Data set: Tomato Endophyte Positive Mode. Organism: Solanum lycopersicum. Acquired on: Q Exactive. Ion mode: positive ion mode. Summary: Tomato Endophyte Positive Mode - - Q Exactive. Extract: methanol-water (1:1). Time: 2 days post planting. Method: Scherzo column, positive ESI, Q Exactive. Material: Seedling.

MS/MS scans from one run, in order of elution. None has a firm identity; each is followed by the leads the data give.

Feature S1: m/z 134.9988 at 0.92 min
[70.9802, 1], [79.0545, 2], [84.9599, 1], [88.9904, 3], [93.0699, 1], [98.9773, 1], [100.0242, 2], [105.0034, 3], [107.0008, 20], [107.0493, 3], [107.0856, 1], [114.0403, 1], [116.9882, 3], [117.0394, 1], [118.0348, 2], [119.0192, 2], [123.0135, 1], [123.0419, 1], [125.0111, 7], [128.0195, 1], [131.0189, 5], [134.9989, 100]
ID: Mass differences fit H2O to 116.9882. No confident formula. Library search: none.

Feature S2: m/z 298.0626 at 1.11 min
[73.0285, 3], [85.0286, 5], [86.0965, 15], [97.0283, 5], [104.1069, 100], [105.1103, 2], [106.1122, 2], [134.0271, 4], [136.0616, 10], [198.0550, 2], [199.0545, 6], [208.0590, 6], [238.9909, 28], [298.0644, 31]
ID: [M+K]+ of C8H20NO6P, probably Glycero-3-phosphocholine, C[N+](C)(C)CCOP(=O)([O-])OCC(O)CO. Class: Glycerophospholipids. The selected precursor is its M+2 isotope peak. Estimated probability 0.80.

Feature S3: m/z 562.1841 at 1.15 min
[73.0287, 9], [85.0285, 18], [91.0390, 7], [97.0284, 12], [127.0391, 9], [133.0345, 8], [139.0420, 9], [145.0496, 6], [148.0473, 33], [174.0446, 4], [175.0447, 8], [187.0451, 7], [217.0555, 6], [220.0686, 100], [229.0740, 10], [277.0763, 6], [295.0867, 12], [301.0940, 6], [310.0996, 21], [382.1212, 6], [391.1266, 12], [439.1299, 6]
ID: By mass alone: 145.0496 C6H9O4+, 127.0391 C6H7O3+, 97.0284 C5H5O2+, 91.0390 C3H7O3+, 85.0285 C4H5O2+, 73.0287 C3H5O2+. No confident formula. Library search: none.

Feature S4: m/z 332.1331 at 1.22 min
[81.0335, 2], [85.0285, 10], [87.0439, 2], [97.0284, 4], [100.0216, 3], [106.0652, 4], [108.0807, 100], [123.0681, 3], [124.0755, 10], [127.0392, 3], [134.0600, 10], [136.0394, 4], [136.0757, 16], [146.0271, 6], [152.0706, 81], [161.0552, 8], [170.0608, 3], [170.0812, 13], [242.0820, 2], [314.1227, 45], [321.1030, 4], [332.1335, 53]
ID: [M+H]+ of C14H21NO8; a weak lead is Pyridoxine + O-Hex, Cc1ncc(COC2OC(CO)C(O)C(O)C2O)c(CO)c1O or something close to it. Class: Pyridines and derivatives. Estimated probability 0.68.
Peak assignments: 85.0285: C4H5O2+; 97.0284: C5H5O2+; 106.0652: C7H8N+; 108.0807: C7H10N+; 124.0755: C7H10NO+; 134.0600: C8H8NO+; 136.0394: C7H6NO2+; 136.0757: C8H10NO+; 152.0706: C8H10NO2+; 170.0812: C8H12NO3+; 314.1227: C14H20NO7+ loss of H2O; 332.1335: precursor
Structure candidates for C14H21NO8 [M+H]+, most likely first: Pyridoxine + O-Hex, Cc1ncc(COC2OC(CO)C(O)C(O)C2O)c(CO)c1O (0.24); Cc1ncc(COCC2OC(O)C(O)C(O)C2O)c(CO)c1O (0.06); Cc1ncc(COC2(CO)OC(CO)C(O)C2O)c(CO)c1O (0.04); other (0.66)

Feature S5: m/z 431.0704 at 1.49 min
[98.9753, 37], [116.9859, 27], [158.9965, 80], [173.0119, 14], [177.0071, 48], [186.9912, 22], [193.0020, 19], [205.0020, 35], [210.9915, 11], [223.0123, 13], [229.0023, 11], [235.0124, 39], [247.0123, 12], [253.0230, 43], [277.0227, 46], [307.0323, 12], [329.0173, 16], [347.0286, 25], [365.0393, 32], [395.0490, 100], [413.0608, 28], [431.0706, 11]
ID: Mass differences fit H2O to 413.0608, 2 H2O to 395.0490. No confident formula. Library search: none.

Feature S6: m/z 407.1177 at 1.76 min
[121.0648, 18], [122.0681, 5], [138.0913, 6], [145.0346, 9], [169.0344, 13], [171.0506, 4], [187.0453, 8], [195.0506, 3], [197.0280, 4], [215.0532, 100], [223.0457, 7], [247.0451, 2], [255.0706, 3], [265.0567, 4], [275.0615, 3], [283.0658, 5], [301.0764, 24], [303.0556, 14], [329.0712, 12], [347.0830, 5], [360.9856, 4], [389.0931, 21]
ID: Mass differences fit C6H6 to 329.0712. By mass alone: 138.0913 C8H12NO+, 121.0648 C8H9O+. No confident formula. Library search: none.

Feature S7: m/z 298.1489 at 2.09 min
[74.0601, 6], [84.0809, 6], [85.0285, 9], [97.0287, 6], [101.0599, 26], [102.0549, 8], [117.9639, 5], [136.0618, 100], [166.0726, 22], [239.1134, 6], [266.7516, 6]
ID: By mass alone: 102.0549 C4H8NO2+, 101.0599 C5H9O2+, 97.0287 C5H5O2+, 85.0285 C4H5O2+, 84.0809 C5H10N+, 74.0601 C3H8NO+. No confident formula. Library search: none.

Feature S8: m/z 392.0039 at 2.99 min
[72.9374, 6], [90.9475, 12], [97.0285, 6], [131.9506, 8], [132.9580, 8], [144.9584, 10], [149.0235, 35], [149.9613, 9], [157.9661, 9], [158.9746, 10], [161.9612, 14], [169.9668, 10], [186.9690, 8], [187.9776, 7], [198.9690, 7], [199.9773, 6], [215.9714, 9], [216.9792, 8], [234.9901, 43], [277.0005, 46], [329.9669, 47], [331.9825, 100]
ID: Likely inorganic or metal-containing ion. Estimated probability 0.80.

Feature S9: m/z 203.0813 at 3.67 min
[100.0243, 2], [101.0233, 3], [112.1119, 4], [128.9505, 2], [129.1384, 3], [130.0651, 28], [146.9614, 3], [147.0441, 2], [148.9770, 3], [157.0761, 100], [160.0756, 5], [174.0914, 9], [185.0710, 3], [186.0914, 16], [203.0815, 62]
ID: Best ion formula, uncertain: C11H11N2O2+. May be an in-source fragment. Estimated probability 0.83.
Peak assignments: 130.0651: C9H8N+ loss of C2H3NO2; 157.0761: C10H9N2+ loss of CH2O2; 160.0756: C10H10NO+ loss of HNCO; 203.0815: precursor

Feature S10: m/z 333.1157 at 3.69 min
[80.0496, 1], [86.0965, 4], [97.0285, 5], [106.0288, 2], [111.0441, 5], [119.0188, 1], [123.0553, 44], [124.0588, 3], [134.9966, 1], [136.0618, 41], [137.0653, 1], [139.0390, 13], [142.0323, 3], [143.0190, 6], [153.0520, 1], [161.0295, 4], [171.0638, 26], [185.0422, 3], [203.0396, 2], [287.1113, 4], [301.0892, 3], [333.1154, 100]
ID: Likely formula C12H22O9 ([M+Na]+, ion C12H22NaO9+).

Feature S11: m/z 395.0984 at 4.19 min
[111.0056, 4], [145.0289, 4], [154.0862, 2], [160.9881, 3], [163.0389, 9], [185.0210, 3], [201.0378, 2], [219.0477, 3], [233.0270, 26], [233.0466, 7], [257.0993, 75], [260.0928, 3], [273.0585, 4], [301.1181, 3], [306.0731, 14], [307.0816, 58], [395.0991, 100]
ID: Best ion formula, uncertain: C13H24NaO10S+. Estimated probability 0.50.
Peak assignments: 111.0056: C3H4NaO3+; 163.0389: C9H7O3+; 233.0270: C6H10NaO8+; 257.0993: C10H18NaO6+; 273.0585: C9H14NaO8+; 307.0816: C10H20NaO7S+ loss of C3H4O3; 395.0991: precursor

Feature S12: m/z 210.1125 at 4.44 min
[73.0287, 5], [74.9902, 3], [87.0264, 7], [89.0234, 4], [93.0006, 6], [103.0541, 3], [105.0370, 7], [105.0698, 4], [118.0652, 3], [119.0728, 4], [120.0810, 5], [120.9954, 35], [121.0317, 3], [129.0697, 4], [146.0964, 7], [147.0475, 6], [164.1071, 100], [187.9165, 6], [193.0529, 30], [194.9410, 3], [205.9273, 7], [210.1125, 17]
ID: Best ion formula, uncertain: C11H16NO3+. Another ion of the same compound would help confirm this. Estimated probability 0.73.
Peak assignments: 73.0287: C3H5O2+; 89.0234: C3H5O3+; 105.0698: C8H9+; 164.1071: C10H14NO+ loss of CH2O2; 210.1125: precursor

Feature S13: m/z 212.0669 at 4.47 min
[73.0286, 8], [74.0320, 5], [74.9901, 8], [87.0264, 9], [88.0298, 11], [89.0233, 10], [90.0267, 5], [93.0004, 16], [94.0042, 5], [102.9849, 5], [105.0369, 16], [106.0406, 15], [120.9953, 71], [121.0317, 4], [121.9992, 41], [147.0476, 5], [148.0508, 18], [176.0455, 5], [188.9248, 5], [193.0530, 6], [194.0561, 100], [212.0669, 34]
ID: Composition C7H15O5S+; not identified further. The selected precursor is its M+1 isotope peak.

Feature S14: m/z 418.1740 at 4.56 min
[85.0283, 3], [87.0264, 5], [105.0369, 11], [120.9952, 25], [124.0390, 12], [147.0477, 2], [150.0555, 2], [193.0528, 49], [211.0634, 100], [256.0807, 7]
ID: Tentative formulas, best first: C15H32NO10S+, score 0.28. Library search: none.

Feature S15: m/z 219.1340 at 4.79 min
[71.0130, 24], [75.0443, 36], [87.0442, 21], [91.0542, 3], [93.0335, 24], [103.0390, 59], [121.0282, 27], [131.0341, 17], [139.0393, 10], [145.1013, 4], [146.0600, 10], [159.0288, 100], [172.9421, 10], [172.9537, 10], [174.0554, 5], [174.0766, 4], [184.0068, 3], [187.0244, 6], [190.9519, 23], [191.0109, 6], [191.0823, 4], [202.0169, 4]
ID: Best ion formula, uncertain: C9H19N2O4+. Estimated probability 0.53.
Peak assignments: 71.0130: C3H3O2+; 75.0443: C3H7O2+; 87.0442: C4H7O2+; 93.0335: C6H5O+; 103.0390: C4H7O3+; 131.0341: C5H7O4+ loss of C4H12N2

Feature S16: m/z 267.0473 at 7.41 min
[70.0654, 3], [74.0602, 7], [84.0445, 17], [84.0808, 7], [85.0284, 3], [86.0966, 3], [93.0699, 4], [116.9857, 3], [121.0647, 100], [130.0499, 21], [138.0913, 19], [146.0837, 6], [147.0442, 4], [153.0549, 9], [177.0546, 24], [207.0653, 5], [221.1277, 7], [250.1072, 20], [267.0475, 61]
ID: By mass alone: 153.0549 C8H9O3+, 130.0499 C5H8NO3+, 84.0445 C4H6NO+, 74.0602 C3H8NO+. Possible markers: 84.0445 (glutamate or glutamine fragment). No confident formula. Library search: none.

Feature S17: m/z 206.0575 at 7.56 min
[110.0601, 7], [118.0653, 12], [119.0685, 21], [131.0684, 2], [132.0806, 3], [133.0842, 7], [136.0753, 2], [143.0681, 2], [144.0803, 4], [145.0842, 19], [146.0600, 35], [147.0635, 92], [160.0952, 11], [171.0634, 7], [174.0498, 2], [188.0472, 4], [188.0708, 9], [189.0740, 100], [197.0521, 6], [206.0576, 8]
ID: By mass alone: 118.0653 C8H8N+, 110.0601 C6H8NO+. No confident formula. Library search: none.

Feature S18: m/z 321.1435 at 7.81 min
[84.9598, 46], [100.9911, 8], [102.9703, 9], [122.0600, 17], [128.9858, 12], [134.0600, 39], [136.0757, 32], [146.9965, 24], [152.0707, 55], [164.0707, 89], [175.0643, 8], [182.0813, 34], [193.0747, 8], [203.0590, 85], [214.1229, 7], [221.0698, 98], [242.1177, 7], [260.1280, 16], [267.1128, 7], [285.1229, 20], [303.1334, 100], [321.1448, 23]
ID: [M+H]+ of C16H20N2O5; a weak lead is Cc1ncc(Cc2nc(C)c(O)c(CO)c2CO)c(CO)c1O or something close to it. Estimated probability 0.50.
Peak assignments: 122.0600: C7H8NO+; 134.0600: C8H8NO+; 136.0757: C8H10NO+; 152.0707: C8H10NO2+; 164.0707: C9H10NO2+; 182.0813: C9H12NO3+; 214.1229: C14H16NO+; 242.1177: C15H16NO2+ loss of CH5NO3; 260.1280: C15H18NO3+ loss of CH3NO2; 267.1128: C16H15N2O2+ loss of 3 H2O; 285.1229: C16H17N2O3+ loss of 2 H2O; 303.1334: C16H19N2O4+ loss of H2O; 321.1448: precursor
Structure candidates for C16H20N2O5 [M+H]+, most likely first: Cc1ncc(CO)c(Cc2nc(C)c(O)c(CO)c2CO)c1O (0.10); Cc1ncc(Cc2nc(C)c(O)c(CO)c2CO)c(CO)c1O (0.05); other (0.85)

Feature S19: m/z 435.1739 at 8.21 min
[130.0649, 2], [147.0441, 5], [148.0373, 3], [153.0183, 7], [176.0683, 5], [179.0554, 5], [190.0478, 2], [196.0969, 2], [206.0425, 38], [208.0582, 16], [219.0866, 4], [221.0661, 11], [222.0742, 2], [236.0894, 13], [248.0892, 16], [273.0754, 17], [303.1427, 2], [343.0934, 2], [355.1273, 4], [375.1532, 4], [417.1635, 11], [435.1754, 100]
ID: Mass differences fit H2O to 417.1635. Tentative formulas, best first: C19H28N2NaO8+, score 0.83. The first would be C19H28N2O8 as [M+Na]+. Assuming C19H28N2NaO8+: peaks explained: 417.1635 C19H26N2NaO7+, 375.1532 C17H24N2NaO6+, 248.0892 C11H15NNaO4+, 236.0894 C10H15NNaO4+, 222.0742 C9H13NNaO4+, 221.0661 C8H13O7+, 219.0866 C9H15O6+, 208.0582 C8H11NNaO4+, 206.0425 C8H9NNaO4+, 196.0969 C10H14NO3+, 190.0478 C8H9NNaO3+, 179.0554 C6H11O6+, 176.0683 C8H11NNaO2+, 153.0183 C7H5O4+, 148.0373 C6H7NNaO2+, 147.0441 C9H7O2+, 130.0649 C9H8N+. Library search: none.

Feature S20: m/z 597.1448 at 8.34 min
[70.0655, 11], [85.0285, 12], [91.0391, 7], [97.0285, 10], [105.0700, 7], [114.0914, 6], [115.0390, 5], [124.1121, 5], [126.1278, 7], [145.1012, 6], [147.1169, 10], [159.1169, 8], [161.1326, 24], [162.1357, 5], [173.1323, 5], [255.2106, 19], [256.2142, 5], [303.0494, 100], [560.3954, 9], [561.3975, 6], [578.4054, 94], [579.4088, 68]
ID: By mass alone: 173.1323 C13H17+, 161.1326 C12H17+, 159.1169 C12H15+, 147.1169 C11H15+, 145.1012 C11H13+, 126.1278 C8H16N+, 124.1121 C8H14N+, 115.0390 C5H7O3+, 114.0914 C6H12NO+, 105.0700 C8H9+, 97.0285 C5H5O2+, 91.0391 C3H7O3+, 85.0285 C4H5O2+, 70.0655 C4H8N+. No confident formula. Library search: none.

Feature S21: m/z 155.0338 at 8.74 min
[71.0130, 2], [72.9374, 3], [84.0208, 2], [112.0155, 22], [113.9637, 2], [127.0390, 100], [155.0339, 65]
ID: Best ion formula, uncertain: C7H7O4+. This spectrum alone may not be enough to confirm it. Estimated probability 0.84.
Peak assignments: 112.0155: C5H4O3+•; 127.0390: C6H7O3+ loss of CO; 155.0339: precursor

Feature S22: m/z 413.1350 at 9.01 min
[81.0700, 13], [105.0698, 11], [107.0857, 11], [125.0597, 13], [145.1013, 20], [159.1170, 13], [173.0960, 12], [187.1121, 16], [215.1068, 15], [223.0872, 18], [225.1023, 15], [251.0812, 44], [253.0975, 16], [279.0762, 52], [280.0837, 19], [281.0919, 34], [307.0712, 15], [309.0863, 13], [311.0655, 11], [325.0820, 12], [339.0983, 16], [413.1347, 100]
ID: Mass differences fit C5H8O4 to 281.0919, C6H10O5 to 251.0812. By mass alone: 159.1170 C12H15+, 145.1013 C11H13+, 125.0597 C7H9O2+, 107.0857 C8H11+, 105.0698 C8H9+, 81.0700 C6H9+. Tentative formulas, best first: C21H21N2O7+, score 0.19. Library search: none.
